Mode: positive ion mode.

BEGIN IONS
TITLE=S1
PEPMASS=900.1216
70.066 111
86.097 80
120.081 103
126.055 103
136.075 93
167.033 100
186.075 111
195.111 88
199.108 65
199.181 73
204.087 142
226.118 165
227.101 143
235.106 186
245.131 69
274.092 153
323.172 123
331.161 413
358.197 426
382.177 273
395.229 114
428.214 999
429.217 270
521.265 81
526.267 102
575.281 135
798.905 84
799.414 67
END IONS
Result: Low-mass fragments fit 126.055 C6H8NO2+, 120.081 C8H10N+. It comes off at 3.9 min.

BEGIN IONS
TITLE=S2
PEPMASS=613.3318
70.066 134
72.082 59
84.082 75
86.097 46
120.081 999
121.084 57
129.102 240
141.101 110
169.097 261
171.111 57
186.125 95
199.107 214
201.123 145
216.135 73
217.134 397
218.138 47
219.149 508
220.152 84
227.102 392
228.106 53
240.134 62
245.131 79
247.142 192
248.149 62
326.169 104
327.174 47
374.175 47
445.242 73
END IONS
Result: Low-mass fragments fit 169.097 C8H13N2O2+, 129.102 C6H13N2O+, 120.081 C8H10N+. Commonly read as 120.081 (phenylalanine immonium), though other structures fit. It comes off at 3.8 min.

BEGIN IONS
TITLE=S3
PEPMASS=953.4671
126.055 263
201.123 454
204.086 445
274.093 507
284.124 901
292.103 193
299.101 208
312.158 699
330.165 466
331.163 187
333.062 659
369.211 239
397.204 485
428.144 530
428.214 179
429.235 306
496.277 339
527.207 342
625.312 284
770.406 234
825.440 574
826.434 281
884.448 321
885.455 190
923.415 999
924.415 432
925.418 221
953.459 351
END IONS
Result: Low-mass fragments fit 126.055 C6H8NO2+. It comes off at 3.9 min.

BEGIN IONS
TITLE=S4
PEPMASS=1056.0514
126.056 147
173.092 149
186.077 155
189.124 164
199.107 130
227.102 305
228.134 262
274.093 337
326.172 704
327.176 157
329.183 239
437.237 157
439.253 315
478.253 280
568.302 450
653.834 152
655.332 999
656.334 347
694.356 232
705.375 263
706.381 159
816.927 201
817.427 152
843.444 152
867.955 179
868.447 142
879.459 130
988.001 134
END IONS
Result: Low-mass fragments fit 173.092 C7H13N2O3+. It comes off at 3.7 min.

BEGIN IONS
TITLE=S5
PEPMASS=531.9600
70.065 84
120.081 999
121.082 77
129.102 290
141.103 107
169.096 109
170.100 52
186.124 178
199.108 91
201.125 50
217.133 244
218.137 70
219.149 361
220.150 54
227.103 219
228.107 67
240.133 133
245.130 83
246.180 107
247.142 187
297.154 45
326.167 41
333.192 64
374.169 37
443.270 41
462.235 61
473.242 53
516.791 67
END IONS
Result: Low-mass fragments fit 129.102 C6H13N2O+, 120.081 C8H10N+, 70.065 C4H8N+. Commonly read as 120.081 (phenylalanine immonium), though other structures fit. It comes off at 3.8 min.

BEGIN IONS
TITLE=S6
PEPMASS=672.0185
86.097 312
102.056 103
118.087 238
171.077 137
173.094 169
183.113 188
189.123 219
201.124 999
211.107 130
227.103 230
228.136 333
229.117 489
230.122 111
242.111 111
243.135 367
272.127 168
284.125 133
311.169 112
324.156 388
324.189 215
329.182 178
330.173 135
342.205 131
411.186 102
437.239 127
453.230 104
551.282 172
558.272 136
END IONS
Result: Low-mass fragments fit 171.077 C7H11N2O3+, 118.087 C5H12NO2+, 86.097 C5H12N+. Commonly read as 86.097 (leucine or isoleucine immonium), though other structures fit. It comes off at 3.7 min.

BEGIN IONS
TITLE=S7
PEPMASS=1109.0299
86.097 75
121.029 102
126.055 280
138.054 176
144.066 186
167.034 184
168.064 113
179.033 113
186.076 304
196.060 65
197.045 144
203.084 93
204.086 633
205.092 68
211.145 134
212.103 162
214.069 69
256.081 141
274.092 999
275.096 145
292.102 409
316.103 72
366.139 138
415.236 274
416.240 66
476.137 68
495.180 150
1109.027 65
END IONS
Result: Low-mass fragments fit 144.066 C6H10NO3+, 126.055 C6H8NO2+, 86.097 C5H12N+. It comes off at 4.0 min.

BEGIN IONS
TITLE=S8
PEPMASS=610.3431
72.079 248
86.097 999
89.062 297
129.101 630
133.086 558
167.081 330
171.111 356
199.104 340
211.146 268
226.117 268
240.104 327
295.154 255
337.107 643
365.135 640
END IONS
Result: Low-mass fragments fit 133.086 C6H13O3+, 86.097 C5H12N+. Commonly read as 133.086 (polyethylene glycol unit), 86.097 (leucine or isoleucine immonium), though other structures fit. It comes off at 3.4 min.

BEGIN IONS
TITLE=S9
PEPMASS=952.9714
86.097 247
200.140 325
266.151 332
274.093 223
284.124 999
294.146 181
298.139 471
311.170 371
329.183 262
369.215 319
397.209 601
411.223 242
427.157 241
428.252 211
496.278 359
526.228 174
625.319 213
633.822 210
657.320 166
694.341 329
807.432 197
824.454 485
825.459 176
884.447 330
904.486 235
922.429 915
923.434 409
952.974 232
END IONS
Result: Low-mass fragments fit 86.097 C5H12N+. Commonly read as 86.097 (leucine or isoleucine immonium), though other structures fit. It comes off at 3.8 min.

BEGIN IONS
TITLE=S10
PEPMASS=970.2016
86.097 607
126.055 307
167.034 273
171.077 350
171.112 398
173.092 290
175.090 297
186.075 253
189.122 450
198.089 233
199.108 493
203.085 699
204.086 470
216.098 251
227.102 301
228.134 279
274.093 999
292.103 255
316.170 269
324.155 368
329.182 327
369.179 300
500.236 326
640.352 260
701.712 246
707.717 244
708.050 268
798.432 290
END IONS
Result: Low-mass fragments fit 173.092 C7H13N2O3+, 171.077 C7H11N2O3+, 126.055 C6H8NO2+. It comes off at 4.1 min.

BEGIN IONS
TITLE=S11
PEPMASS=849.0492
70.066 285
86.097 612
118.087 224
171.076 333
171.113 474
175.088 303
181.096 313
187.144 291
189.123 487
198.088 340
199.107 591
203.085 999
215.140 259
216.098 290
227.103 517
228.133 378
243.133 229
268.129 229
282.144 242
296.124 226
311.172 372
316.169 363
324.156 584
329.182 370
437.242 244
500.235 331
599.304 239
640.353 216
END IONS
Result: Low-mass fragments fit 171.113 C8H15N2O2+, 171.076 C7H11N2O3+, 118.087 C5H12NO2+, 86.097 C5H12N+. Commonly read as 86.097 (leucine or isoleucine immonium), though other structures fit. It comes off at 4.1 min.

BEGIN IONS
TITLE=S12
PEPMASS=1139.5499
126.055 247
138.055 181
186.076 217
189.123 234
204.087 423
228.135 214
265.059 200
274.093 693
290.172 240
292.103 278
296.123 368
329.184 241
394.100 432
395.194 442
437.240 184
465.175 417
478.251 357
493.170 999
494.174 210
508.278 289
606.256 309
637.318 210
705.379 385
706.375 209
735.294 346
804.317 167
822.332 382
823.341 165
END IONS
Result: Low-mass fragments fit 138.055 C7H8NO2+, 126.055 C6H8NO2+. It comes off at 3.7 min.

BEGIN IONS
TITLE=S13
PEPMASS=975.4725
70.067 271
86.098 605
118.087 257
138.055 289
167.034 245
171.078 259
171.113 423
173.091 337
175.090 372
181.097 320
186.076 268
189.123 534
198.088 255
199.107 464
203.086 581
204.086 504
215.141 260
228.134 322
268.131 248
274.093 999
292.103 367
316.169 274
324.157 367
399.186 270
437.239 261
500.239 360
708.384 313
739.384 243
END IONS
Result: Low-mass fragments fit 171.113 C8H15N2O2+, 138.055 C7H8NO2+, 118.087 C5H12NO2+. It comes off at 4.1 min.

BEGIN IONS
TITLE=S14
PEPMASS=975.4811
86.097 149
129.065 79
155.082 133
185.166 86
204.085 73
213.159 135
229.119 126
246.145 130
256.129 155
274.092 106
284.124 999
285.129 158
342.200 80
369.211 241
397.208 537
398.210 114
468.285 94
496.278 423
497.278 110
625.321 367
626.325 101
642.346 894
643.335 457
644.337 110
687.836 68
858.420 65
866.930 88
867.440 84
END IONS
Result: Low-mass fragments fit 155.082 C7H11N2O2+, 86.097 C5H12N+. It comes off at 3.5 min.

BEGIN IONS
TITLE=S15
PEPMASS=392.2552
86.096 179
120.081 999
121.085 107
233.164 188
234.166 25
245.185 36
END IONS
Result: Tentatively Phe-Leu-Ile, CCC(C)C(NC(=O)C(CC(C)C)NC(=O)C(N)Cc1ccccc1)C(=O)O or a related isomer (C21H33N3O4, [M+H]+). Likely class: Polypeptides. It comes off at 3.8 min.
Annotated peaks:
  86.096 C5H12N+
  120.081 C8H10N+
  233.164 C14H21N2O+

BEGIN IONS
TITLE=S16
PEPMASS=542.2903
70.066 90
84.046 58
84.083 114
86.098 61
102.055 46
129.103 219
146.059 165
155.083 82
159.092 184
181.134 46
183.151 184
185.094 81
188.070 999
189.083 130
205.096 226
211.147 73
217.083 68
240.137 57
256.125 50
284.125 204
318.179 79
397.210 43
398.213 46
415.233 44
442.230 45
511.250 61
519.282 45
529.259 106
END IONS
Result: Low-mass fragments fit 159.092 C10H11N2+, 70.066 C4H8N+. Commonly read as 159.092 (tryptophan immonium), though other structures fit. It comes off at 3.6 min.

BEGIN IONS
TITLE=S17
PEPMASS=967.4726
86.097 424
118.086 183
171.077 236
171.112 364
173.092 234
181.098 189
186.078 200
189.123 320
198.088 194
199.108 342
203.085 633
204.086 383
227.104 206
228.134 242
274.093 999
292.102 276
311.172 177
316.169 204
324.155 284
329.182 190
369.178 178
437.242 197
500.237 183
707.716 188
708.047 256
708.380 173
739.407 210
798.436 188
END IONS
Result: Low-mass fragments fit 173.092 C7H13N2O3+, 171.077 C7H11N2O3+, 118.086 C5H12NO2+, 86.097 C5H12N+. Commonly read as 86.097 (leucine or isoleucine immonium), though other structures fit. It comes off at 4.1 min.

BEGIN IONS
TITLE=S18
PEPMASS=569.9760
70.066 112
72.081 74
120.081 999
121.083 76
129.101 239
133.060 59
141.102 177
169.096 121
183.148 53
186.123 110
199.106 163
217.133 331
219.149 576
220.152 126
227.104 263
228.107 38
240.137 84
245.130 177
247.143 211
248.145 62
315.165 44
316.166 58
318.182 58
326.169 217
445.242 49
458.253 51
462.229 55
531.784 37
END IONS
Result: Low-mass fragments fit 141.102 C7H13N2O+, 120.081 C8H10N+, 72.081 C4H10N+. Commonly read as 120.081 (phenylalanine immonium), though other structures fit. It comes off at 3.8 min.

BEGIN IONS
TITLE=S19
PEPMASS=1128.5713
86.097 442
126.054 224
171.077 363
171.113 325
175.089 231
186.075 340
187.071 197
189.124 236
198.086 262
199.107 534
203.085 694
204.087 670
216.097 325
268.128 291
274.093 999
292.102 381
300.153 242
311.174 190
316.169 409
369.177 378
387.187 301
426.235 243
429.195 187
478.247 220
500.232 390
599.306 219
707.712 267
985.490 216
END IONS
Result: Low-mass fragments fit 171.113 C8H15N2O2+, 171.077 C7H11N2O3+. It comes off at 4.1 min.

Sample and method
Organism: Homo sapiens
Mass spectrometer: maXis
Material: milk feed
Method: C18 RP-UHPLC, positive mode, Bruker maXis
Clinical group: preterm infant
Dataset: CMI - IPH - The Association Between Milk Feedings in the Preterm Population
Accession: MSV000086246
